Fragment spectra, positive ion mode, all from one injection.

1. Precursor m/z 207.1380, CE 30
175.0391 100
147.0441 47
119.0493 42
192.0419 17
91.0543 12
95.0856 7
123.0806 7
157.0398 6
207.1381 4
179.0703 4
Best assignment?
Best ion formula, uncertain: C13H19O2+. Much of the strong signal is not assigned to this ion. The spectrum may be mixed. RT 175 s.

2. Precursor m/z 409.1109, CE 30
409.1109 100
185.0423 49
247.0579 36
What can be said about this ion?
[M+Na]+ of C17H22O10; a weak lead is Sinapic acid O-glucoside, COc1cc(C=CC(=O)O)cc(OC)c1OC1OC(CO)C(O)C(O)C1O or something close to it. Confidence 0.50. RT 171 s.
Annotated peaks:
185.0423 C6H10NaO5+
247.0579 C11H12NaO5+
409.1109 C17H22NaO10+ (precursor)

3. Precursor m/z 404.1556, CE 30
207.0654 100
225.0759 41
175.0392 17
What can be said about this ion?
[M+NH4]+ of C17H22O10; a weak lead is Sinapic acid O-glucoside, COc1cc(C=CC(=O)O)cc(OC)c1OC1OC(CO)C(O)C(O)C1O or something close to it. Class: Organooxygen compounds. Confidence 0.52. RT 172 s.
Annotated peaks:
175.0392 C10H7O3+
207.0654 C11H11O4+
225.0759 C11H13O5+
Candidates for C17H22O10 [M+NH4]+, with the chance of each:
Sinapic acid O-glucoside, COc1cc(C=CC(=O)O)cc(OC)c1OC1OC(CO)C(O)C(O)C1O (0.38)
Sinapoylhexoside, COc1cc(C=CC(=O)OC2OC(CO)C(O)C(O)C2O)cc(OC)c1O (0.38)
none of these (0.24)

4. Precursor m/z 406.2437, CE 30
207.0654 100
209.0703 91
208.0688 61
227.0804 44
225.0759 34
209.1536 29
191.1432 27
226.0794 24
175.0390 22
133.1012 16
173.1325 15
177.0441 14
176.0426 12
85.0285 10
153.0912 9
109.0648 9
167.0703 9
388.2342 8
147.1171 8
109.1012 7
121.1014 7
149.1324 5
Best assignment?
Likely formula C19H32O8 ([M+NH4]+, ion C19H36NO8+). RT 170 s.

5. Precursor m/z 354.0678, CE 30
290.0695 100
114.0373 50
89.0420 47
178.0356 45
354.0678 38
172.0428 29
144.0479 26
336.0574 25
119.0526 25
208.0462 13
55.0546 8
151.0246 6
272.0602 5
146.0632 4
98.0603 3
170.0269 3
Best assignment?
Losses from the precursor: H2O to 336.0574, C6H8O6 to 178.0356. By mass alone: 55.0546 C4H7+. Formula candidates: C15H17ClN3O3S+ (score 0.15, explains 78%); C12H20NO7S2+ (score 0.14, explains 95%). RT 169 s.

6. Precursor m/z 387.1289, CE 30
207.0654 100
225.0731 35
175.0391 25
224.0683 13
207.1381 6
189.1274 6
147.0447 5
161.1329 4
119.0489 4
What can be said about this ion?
[M+H]+ of C17H22O10; a weak lead is Sinapoylhexoside, COc1cc(C=CC(=O)OC2OC(CO)C(O)C(O)C2O)cc(OC)c1O or something close to it. Confidence 0.68. RT 166 s.
Annotated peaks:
147.0447 C9H7O2+
161.1329 C12H17+
175.0391 C10H7O3+
189.1274 C13H17O+
207.0654 C11H11O4+
207.1381 C13H19O2+
224.0683 C11H12O5+•
Candidates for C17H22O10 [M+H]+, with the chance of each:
Sinapoylhexoside, COc1cc(C=CC(=O)OC2OC(CO)C(O)C(O)C2O)cc(OC)c1O (0.25)
Sinapic acid O-glucoside, COc1cc(C=CC(=O)O)cc(OC)c1OC1OC(CO)C(O)C(O)C1O (0.05)
none of these (0.70)

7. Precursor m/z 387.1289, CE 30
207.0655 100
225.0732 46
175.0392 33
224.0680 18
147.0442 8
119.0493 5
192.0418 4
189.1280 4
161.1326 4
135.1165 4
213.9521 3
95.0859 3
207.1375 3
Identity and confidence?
[M+H]+ of C17H22O10; a weak lead is Sinapoylhexoside, COc1cc(C=CC(=O)OC2OC(CO)C(O)C(O)C2O)cc(OC)c1O or something close to it. Confidence 0.68. RT 170 s.
Annotated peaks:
119.0493 C8H7O+
147.0442 C9H7O2+
161.1326 C12H17+
175.0392 C10H7O3+
189.1280 C13H17O+
207.0655 C11H11O4+
224.0680 C11H12O5+•
Candidates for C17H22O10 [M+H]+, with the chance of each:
Sinapoylhexoside, COc1cc(C=CC(=O)OC2OC(CO)C(O)C(O)C2O)cc(OC)c1O (0.25)
Sinapic acid O-glucoside, COc1cc(C=CC(=O)O)cc(OC)c1OC1OC(CO)C(O)C(O)C1O (0.05)
none of these (0.70)

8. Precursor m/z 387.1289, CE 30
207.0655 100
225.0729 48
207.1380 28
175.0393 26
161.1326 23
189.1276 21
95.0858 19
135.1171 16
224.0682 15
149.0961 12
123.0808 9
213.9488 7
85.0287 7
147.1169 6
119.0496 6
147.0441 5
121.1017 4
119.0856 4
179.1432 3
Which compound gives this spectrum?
[M+H]+ of C17H22O10; a weak lead is Sinapoylhexoside, COc1cc(C=CC(=O)OC2OC(CO)C(O)C(O)C2O)cc(OC)c1O or something close to it. Confidence 0.66. RT 173 s.
Annotated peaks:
85.0287 C4H5O2+
95.0858 C7H11+
119.0496 C8H7O+
123.0808 C8H11O+
135.1171 C10H15+
147.0441 C9H7O2+
147.1169 C11H15+
149.0961 C10H13O+
161.1326 C12H17+
175.0393 C10H7O3+
189.1276 C13H17O+
207.0655 C11H11O4+
207.1380 C13H19O2+
224.0682 C11H12O5+•
Candidates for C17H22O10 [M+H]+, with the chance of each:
Sinapoylhexoside, COc1cc(C=CC(=O)OC2OC(CO)C(O)C(O)C2O)cc(OC)c1O (0.25)
Sinapic acid O-glucoside, COc1cc(C=CC(=O)O)cc(OC)c1OC1OC(CO)C(O)C(O)C1O (0.05)
none of these (0.70)

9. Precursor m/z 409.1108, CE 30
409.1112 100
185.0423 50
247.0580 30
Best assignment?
[M+Na]+ of C17H22O10; a weak lead is Sinapoylhexoside, COc1cc(C=CC(=O)OC2OC(CO)C(O)C(O)C2O)cc(OC)c1O or something close to it. Confidence 0.64. RT 164 s.
Annotated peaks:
185.0423 C6H10NaO5+
247.0580 C11H12NaO5+
409.1112 C17H22NaO10+ (precursor)
Candidates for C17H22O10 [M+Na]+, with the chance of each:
Sinapoylhexoside, COc1cc(C=CC(=O)OC2OC(CO)C(O)C(O)C2O)cc(OC)c1O (0.13)
Sinapic acid O-glucoside, COc1cc(C=CC(=O)O)cc(OC)c1OC1OC(CO)C(O)C(O)C1O (0.07)
none of these (0.80)

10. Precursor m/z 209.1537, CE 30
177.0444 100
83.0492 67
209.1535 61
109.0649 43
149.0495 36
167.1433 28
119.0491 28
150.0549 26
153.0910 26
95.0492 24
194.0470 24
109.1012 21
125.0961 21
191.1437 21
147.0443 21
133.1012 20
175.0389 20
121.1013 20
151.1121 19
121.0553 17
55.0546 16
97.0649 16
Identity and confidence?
Likely formula C13H20O2 ([M+H]+, ion C13H21O2+). Confidence 0.85. RT 174 s.
Annotated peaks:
55.0546 C4H7+
83.0492 C5H7O+
95.0492 C6H7O+
97.0649 C6H9O+
109.0649 C7H9O+
109.1012 C8H13+
121.1013 C9H13+
125.0961 C8H13O+
133.1012 C10H13+
151.1121 C10H15O+
153.0910 C9H13O2+
167.1433 C11H19O+
191.1437 C13H19O+
209.1535 C13H21O2+ (precursor)
Candidates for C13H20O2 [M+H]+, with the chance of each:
3,5,5-trimethyl-4-(3-oxobutyl)cyclohex-2-en-1-one, CC(=O)CCC1C(C)=CC(=O)CC1(C)C (0.08)
CC(=O)C=CC12OC1(C)CCCC2(C)C (0.03)
none of these (0.89)

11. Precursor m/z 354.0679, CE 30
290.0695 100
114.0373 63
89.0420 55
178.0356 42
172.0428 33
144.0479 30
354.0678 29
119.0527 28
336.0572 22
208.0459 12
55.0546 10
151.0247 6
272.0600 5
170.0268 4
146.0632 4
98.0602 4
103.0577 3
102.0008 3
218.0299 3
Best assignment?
Losses from the precursor: H2O to 336.0572, C6H8O6 to 178.0356. Formula candidates: C12H20NO7S2+ (score 0.55, explains 97%). Assuming C12H20NO7S2+: peaks explained: 336.0572 C12H18NO6S2+, 290.0695 C11H16NO6S+, 172.0428 C7H10NO2S+, 170.0268 C7H8NO2S+, 146.0632 C6H12NOS+, 144.0479 C6H10NOS+, 119.0527 C5H11OS+, 114.0373 C5H8NS+, 89.0420 C4H9S+, 55.0546 C4H7+. RT 173 s.

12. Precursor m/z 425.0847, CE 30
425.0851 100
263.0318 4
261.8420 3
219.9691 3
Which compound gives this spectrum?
Ion formula C17H22KO10+; adduct and structure open. This ion alone may not settle the call. RT 171 s.

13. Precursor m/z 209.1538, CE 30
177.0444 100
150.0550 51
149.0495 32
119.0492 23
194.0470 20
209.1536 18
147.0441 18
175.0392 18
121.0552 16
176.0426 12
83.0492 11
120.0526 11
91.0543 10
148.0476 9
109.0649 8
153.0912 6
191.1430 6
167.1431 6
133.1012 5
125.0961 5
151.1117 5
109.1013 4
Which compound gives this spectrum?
Best ion formula, uncertain: C13H21O2+. Much of the strong signal is not assigned to this ion. RT 167 s.

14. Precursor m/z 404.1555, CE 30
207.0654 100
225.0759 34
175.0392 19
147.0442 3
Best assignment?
[M+NH4]+ of C17H22O10; a weak lead is Sinapic acid O-glucoside, COc1cc(C=CC(=O)O)cc(OC)c1OC1OC(CO)C(O)C(O)C1O or something close to it. Class: Organooxygen compounds. Confidence 0.52. RT 165 s.
Annotated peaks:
175.0392 C10H7O3+
207.0654 C11H11O4+
225.0759 C11H13O5+
Candidates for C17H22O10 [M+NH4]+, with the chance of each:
Sinapic acid O-glucoside, COc1cc(C=CC(=O)O)cc(OC)c1OC1OC(CO)C(O)C(O)C1O (0.38)
Sinapoylhexoside, COc1cc(C=CC(=O)OC2OC(CO)C(O)C(O)C2O)cc(OC)c1O (0.38)
none of these (0.24)

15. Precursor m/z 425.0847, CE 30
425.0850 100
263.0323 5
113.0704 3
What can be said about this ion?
Ion formula C20H18NaO9+; adduct and structure open. This scan alone may not settle the call. Confidence 0.91. RT 174 s.
Annotated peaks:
263.0323 C14H8NaO4+
425.0850 C20H18NaO9+ (precursor)
Candidates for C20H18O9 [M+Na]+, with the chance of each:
Alizarin-2-glucopyranoside, O=C1c2ccccc2C(=O)c2c1ccc(OC1OC(CO)C(O)C(O)C1O)c2O (0.20)
O=C1c2cccc(O)c2C(=O)c2c(OCC3OC(O)C(O)C(O)C3O)cccc21 (0.06)
O=C1c2cccc(O)c2C(=O)c2c(OC3OC(CO)C(O)C(O)C3O)cccc21 (0.05)
none of these (0.69)

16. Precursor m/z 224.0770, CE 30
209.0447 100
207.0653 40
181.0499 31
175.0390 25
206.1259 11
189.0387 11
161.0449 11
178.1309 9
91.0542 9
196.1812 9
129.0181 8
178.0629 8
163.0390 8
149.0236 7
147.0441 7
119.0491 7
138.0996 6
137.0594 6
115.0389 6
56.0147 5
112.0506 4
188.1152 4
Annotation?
Losses from the precursor: H2O + NH3 to 189.0387. By mass alone: 161.0449 C6H9O5+, 115.0389 C5H7O3+. RT 167 s.

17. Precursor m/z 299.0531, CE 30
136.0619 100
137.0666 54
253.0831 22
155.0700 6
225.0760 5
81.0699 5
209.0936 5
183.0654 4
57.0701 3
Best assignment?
Ion formula C11H16KO7+; adduct and structure open. This ion alone may not settle the call. Much of the strong signal is not assigned to this ion. RT 164 s.

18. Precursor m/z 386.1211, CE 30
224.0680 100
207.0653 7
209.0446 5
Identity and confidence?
Losses from the precursor: C6H10O5 to 224.0680. Formula candidates: C18H21NNaO7+ (score 0.42, explains 100%); C18H19F3NO5+ (score 0.17, explains 100%). RT 173 s.

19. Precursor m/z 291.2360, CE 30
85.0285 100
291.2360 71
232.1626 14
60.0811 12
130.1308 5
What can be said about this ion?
Losses from the precursor: C3H9N to 232.1626. By mass alone: 85.0285 C4H5O2+, 60.0811 C3H10N+. RT 172 s.

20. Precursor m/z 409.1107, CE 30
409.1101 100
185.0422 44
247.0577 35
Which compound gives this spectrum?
[M+Na]+ of C17H22O10; a weak lead is Sinapoylhexoside, COc1cc(C=CC(=O)OC2OC(CO)C(O)C(O)C2O)cc(OC)c1O or something close to it. Confidence 0.64. RT 175 s.
Annotated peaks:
185.0422 C6H10NaO5+
247.0577 C11H12NaO5+
409.1101 C17H22NaO10+ (precursor)
Candidates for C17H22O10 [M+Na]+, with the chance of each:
Sinapoylhexoside, COc1cc(C=CC(=O)OC2OC(CO)C(O)C(O)C2O)cc(OC)c1O (0.13)
Sinapic acid O-glucoside, COc1cc(C=CC(=O)O)cc(OC)c1OC1OC(CO)C(O)C(O)C1O (0.07)
none of these (0.80)

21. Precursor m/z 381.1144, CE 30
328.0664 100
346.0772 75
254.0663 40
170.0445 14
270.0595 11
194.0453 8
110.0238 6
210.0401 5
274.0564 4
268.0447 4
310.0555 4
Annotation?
Likely formula C13H17NO11 ([M+NH4]+, ion C13H21N2O11+). Confidence 0.80. RT 164 s.
Annotated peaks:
110.0238 C5H4NO2+
170.0445 C7H8NO4+
194.0453 C9H8NO4+
254.0663 C11H12NO6+
274.0564 C10H12NO8+
328.0664 C13H14NO9+
346.0772 C13H16NO10+

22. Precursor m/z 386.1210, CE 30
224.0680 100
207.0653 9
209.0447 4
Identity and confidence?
Losses from the precursor: C6H10O5 to 224.0680. Formula candidates: C13H25NO10P+ (score 0.40, explains 100%); C18H21NNaO7+ (score 0.11, explains 100%). RT 166 s.

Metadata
Organism: Arabidopsis thaliana
MS platform: Thermo Q Exactive HF hybrid Orbitrap
Method: HILIC amide, positive mode
Material: plant tissue
Study: Arabidopsis Nit1 knockout metabolomics
Accession: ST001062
